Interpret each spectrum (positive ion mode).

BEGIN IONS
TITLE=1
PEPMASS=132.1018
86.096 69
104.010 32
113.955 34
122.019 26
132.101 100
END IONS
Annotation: C6H14NO2+; most likely C6H13NO2 as [M+H]+. No structure assigned. tR 1.6 min.

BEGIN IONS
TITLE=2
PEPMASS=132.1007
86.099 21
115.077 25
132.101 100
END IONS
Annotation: Tentative composition C6H14NO2+. This scan alone may not settle the call. tR 1.7 min.

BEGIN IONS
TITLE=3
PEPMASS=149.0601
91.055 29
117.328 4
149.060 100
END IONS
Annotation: Tentative composition C9H9O2+. Possibly formed in the source. tR 5.0 min.

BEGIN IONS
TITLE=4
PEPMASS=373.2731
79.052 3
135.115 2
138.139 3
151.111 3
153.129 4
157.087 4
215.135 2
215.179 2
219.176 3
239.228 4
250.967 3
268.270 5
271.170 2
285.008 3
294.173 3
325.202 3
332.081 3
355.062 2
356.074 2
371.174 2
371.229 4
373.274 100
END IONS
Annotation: Tentative composition C24H37O3+. tR 7.7 min.

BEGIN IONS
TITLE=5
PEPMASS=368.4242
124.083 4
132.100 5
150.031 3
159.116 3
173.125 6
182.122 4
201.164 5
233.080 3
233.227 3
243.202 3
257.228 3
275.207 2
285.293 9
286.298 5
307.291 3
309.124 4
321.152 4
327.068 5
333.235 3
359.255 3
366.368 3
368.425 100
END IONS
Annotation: Tentative composition C25H54N+. tR 9.5 min.

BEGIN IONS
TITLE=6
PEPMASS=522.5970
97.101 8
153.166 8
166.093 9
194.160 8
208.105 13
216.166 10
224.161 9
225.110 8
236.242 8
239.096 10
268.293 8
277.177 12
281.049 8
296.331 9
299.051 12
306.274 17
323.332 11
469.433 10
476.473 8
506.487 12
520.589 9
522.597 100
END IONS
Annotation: Tentative composition C36H76N+. tR 9.5 min.

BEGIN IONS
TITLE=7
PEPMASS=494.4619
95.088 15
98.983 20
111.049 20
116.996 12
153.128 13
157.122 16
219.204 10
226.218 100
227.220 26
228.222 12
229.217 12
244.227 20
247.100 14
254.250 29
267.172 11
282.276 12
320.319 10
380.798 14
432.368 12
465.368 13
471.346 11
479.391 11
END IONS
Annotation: Low-mass fragments fit 153.128 C10H17O+. No formula scored well. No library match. tR 9.5 min.

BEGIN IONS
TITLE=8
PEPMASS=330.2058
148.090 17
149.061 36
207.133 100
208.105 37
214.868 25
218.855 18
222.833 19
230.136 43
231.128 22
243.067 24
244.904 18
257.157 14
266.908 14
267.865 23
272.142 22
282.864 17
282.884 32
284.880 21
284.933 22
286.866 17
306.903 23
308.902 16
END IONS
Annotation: Tentative composition C20H28NO3+. Much of the strong signal is not assigned to this ion. tR 10.0 min.

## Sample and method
Organism or sample type: Homo sapiens
Mass spectrometer: maXis
Preparation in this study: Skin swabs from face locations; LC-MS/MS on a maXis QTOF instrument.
Time: day 1, 4 hours after first use
Treatment: Colgate facial cleanser
Material: facial skin swab
Title: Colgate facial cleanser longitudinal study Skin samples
